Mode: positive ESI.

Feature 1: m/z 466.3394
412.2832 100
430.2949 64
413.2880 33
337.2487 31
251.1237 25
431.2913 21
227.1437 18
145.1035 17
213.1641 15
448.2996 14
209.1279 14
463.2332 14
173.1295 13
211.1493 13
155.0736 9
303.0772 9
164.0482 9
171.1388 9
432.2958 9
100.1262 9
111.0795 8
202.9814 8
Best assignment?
Best ion formula, uncertain: C23H48NO8+. The call may need more than this one scan. Confidence 0.53. Retention 188 s.

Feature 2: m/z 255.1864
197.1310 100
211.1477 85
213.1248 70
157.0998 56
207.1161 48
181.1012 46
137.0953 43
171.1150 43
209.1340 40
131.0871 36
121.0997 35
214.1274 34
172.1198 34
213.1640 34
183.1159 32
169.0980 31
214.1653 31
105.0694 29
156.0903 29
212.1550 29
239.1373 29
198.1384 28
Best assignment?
Tentatively metrafazoline, Cc1cc2c(cc1CC1=NCCN1)C1CCC2CC1 (C17H22N2, [M+H]+). Confidence 0.53. Retention 250 s.
Ranked candidates for C17H22N2 [M+H]+: metrafazoline, Cc1cc2c(cc1CC1=NCCN1)C1CCC2CC1: 53%; not listed: 47%

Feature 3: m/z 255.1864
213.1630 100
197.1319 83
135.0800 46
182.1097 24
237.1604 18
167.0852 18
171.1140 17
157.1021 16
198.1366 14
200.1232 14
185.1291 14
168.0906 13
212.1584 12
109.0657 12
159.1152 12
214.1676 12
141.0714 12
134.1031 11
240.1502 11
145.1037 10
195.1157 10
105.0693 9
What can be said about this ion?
Best ion formula, uncertain: C17H23N2+. Confidence 0.57. Retention 281 s.
Ranked candidates for C17H22N2 [M+H]+: metrafazoline, Cc1cc2c(cc1CC1=NCCN1)C1CCC2CC1: 40%; not listed: 60%

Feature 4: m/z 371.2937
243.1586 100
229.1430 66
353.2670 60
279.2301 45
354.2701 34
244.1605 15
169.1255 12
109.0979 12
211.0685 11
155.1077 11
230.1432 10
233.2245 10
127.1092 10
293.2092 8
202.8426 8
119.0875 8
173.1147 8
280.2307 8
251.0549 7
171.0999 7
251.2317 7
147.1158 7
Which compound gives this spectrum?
Best ion formula, uncertain: C25H39O2+. A better scan would help confirm this. Much of the strong signal is not assigned to this ion. Retention 368 s.

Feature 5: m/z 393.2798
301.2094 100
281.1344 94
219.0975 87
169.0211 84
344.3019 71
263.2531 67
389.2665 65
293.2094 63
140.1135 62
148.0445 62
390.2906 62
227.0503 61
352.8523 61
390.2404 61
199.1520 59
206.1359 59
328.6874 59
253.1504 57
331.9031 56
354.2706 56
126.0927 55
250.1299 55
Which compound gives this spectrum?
Best ion formula, uncertain: C25H38NaO2+. Another ion of the same compound would help confirm this. Retention 373 s.

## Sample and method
Species: Cyanobacteria
Mass spectrometer: maXis
Study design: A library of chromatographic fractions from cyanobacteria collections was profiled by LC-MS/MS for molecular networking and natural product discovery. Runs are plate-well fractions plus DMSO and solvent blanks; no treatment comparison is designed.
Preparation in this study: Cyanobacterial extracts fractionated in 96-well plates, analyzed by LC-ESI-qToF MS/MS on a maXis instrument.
This injection: method: LC-ESI-qToF MS/MS, maXis
Dataset: Cyanobacteria
